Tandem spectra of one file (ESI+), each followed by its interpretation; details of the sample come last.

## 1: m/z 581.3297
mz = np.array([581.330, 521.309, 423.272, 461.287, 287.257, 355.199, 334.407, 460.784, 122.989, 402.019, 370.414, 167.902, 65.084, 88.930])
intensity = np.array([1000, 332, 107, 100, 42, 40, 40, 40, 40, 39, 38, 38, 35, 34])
label = ["C29H50NaO10+ (precursor)", "C27H46NaO8+ loss of C2H4O2", "C22H40NaO6+ loss of C7H10O4", "C25H42NaO6+ loss of C4H8O4", "", "", "", "", "", "", "", "", "", ""]
Likely formula C29H50O10 ([M+Na]+, ion C29H50NaO10+). This scan alone may not settle the call. Retention time: 1480 s.

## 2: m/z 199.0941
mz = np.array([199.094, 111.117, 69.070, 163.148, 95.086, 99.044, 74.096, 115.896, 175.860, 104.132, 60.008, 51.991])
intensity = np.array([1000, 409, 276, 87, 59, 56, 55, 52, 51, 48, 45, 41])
label = ["C8H16NaO4+ (precursor)", "", "C5H9+ loss of C3H7NaO4", "", "C7H11+ loss of CH5NaO4", "C5H7O2+ loss of C3H9NaO2", "", "", "", "", "", ""]
Ion formula probably C8H16NaO4+. Retention time: 1481 s.

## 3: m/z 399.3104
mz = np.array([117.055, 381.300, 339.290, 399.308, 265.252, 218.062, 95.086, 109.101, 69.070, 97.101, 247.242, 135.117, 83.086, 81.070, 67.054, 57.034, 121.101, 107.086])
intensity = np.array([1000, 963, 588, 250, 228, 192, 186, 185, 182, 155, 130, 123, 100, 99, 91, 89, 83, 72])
label = ["C5H9O3+", "C23H41O4+ loss of H2O", "C21H39O3+ loss of C2H4O2", "C23H43O5+ (precursor)", "C18H33O+ loss of C5H10O4", "", "C7H11+", "C8H13+", "C5H9+", "C7H13+", "C18H31+ loss of C5H12O5", "C10H15+", "C6H11+", "C6H9+", "C5H7+", "C3H5O+", "C9H13+", "C8H11+"]
Ion formula probably C23H43O5+. Retention time: 1505 s.

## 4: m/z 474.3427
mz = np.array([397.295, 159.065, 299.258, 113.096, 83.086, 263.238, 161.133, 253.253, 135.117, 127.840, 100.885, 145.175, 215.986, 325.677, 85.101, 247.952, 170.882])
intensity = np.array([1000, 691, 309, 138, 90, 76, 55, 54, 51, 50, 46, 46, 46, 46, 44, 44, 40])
label = ["C23H41O5+ loss of C2H7NO2", "C7H11O4+", "C18H35O3+ loss of C7H13NO4", "C7H13O+", "C6H11+", "C18H31O+", "C12H17+", "C17H33O+", "C10H15+", "", "", "", "", "", "C6H13+", "", ""]
Ion formula probably C25H48NO7+. Retention time: 1482 s.

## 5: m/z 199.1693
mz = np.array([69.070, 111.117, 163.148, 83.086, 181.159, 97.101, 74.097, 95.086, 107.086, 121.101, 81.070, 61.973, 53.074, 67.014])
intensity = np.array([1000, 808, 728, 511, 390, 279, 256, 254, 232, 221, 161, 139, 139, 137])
label = ["C5H9+ loss of C7H14O2", "C8H15+ loss of C4H8O2", "C12H19+ loss of 2 H2O", "C6H11+ loss of C6H12O2", "C12H21O+ loss of H2O", "C7H13+ loss of C5H10O2", "", "C7H11+ loss of C5H12O2", "C8H11+ loss of C4H12O2", "C9H13+ loss of C3H10O2", "C6H9+ loss of C6H14O2", "", "", ""]
Likely formula C12H22O2 ([M+H]+, ion C12H23O2+). Retention time: 1474 s.

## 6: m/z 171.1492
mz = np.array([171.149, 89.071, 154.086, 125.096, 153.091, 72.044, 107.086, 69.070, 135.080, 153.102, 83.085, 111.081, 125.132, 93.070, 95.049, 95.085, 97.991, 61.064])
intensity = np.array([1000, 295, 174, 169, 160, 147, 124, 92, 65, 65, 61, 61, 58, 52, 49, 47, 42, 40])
label = ["C9H19N2O+ (precursor)", "C3H9N2O+ loss of C6H10", "", "C8H13O+ loss of CH6N2", "", "C3H6NO+ loss of C6H13N", "C8H11+ loss of CH8N2O", "C5H9+ loss of C4H10N2O", "", "", "C6H11+ loss of C3H8N2O", "C7H11O+ loss of C2H8N2", "", "C7H9+ loss of C2H10N2O", "", "C7H11+ loss of C2H8N2O", "", ""]
Likely formula C9H18N2O ([M+H]+, ion C9H19N2O+). Retention time: 1500 s.

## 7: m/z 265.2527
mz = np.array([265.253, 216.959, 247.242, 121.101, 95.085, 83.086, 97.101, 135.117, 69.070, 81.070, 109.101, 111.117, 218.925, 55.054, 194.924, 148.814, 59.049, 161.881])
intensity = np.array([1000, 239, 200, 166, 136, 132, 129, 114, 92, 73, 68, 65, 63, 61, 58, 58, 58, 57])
label = ["C18H33O+ (precursor)", "", "C18H31+ loss of H2O", "C9H13+ loss of C9H20O", "C7H11+ loss of C11H22O", "C6H11+ loss of C12H22O", "C7H13+ loss of C11H20O", "C10H15+ loss of C8H18O", "C5H9+ loss of C13H24O", "C6H9+ loss of C12H24O", "C8H13+ loss of C10H20O", "C8H15+ loss of C10H18O", "", "C4H7+", "", "", "C3H7O+", ""]
Ion formula C18H33O+; adduct and structure open. Retention time: 1494 s.

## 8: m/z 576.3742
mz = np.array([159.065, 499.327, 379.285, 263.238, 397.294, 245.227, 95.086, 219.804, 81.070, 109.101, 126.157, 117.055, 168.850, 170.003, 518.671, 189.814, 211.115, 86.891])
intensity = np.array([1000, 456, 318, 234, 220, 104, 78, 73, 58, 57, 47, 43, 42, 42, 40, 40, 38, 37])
label = ["C7H11O4+", "C27H47O8+ loss of C2H7NO2", "C23H39O4+ loss of C6H15NO6", "C18H31O+", "C23H41O5+ loss of C6H13NO5", "C18H29+", "C7H11+", "", "C6H9+", "C8H13+", "", "C5H9O3+", "", "", "", "", "", ""]
[M+NH4]+ of C29H50O10; a weak lead is 2,3-diacetyloxypropyl 9,10-diacetyloxyoctadecanoate, CCCCCCCCC(OC(C)=O)C(CCCCCCCC(=O)OCC(COC(C)=O)OC(C)=O)OC(C)=O or something close to it. Retention time: 1504 s.
Structure candidates for C29H50O10 [M+NH4]+, most likely first: 2,3-diacetyloxypropyl 9,10-diacetyloxyoctadecanoate, CCCCCCCCC(OC(C)=O)C(CCCCCCCC(=O)OCC(COC(C)=O)OC(C)=O)OC(C)=O (0.30) | 1,3-diacetyloxypropan-2-yl 9,10-diacetyloxyoctadecanoate, CCCCCCCCC(OC(C)=O)C(CCCCCCCC(=O)OC(COC(C)=O)COC(C)=O)OC(C)=O (0.06) | none of these (0.64)

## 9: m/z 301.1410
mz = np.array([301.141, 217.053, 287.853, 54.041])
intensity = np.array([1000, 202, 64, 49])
Ion formula C16H22NaO4+; adduct and structure open. Another ion of the same compound would help confirm this. Retention time: 1495 s.

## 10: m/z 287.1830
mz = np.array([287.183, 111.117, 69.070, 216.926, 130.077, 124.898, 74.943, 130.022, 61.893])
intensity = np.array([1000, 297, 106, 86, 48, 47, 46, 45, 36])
Small ions: 111.117 C8H15+, 69.070 C5H9+. Retention time: 1499 s.

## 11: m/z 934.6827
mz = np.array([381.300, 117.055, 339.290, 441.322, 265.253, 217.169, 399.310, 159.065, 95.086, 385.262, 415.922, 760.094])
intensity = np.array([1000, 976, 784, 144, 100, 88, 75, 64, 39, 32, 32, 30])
label = ["C23H41O4+", "C5H9O3+", "C21H39O3+", "C25H45O6+", "C18H33O+", "", "C23H43O5+", "C7H11O4+", "", "", "", ""]
Ion formula probably C50H96NO14+. Another ion of the same compound would help confirm this. Retention time: 1495 s.

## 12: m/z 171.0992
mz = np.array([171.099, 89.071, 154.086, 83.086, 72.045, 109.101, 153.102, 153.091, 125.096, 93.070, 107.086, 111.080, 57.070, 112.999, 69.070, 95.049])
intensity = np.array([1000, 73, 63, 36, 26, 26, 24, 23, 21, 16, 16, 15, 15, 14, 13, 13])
Small ions: 95.049 C6H7O+, 57.070 C4H9+. Retention time: 1496 s.

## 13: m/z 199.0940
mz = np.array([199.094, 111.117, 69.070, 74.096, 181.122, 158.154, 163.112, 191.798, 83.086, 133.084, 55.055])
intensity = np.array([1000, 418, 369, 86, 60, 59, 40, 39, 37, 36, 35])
label = ["C8H16NaO4+ (precursor)", "", "C5H9+ loss of C3H7NaO4", "", "", "", "", "", "C6H11+ loss of C2H5NaO4", "", "C4H7+ loss of C4H9NaO4"]
Ion formula probably C8H16NaO4+. Retention time: 1503 s.

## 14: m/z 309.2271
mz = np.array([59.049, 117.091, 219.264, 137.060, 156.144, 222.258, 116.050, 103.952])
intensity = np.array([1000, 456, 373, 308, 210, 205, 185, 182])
label = ["C3H7O+", "C6H13O2+ loss of C9H20O4", "", "C8H9O2+ loss of C7H24O4", "", "", "", ""]
[M+H]+ of C15H32O6, probably PPG (5), CC(O)COC(C)COC(C)COC(C)COC(C)CO. Retention time: 1489 s.
Structure candidates for C15H32O6 [M+H]+, most likely first: PPG (5), CC(O)COC(C)COC(C)COC(C)COC(C)CO (0.82) | none of these (0.18)

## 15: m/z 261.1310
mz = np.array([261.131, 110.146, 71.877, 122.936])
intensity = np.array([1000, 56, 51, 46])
Ion formula probably C10H22NaO6+. Another ion of the same compound would help confirm this. Retention time: 1498 s.

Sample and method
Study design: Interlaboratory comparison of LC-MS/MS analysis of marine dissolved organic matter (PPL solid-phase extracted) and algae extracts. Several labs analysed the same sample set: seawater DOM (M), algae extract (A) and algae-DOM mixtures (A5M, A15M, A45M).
Preparation in this study: PPL solid-phase extraction of DOM; reversed-phase LC-MS/MS, mostly positive mode, on Orbitrap instruments (Q Exactive, Q Exactive HF, LTQ Orbitrap Elite, ID-X).
Method: laboratory 24
Run type: pooled QC
Dataset: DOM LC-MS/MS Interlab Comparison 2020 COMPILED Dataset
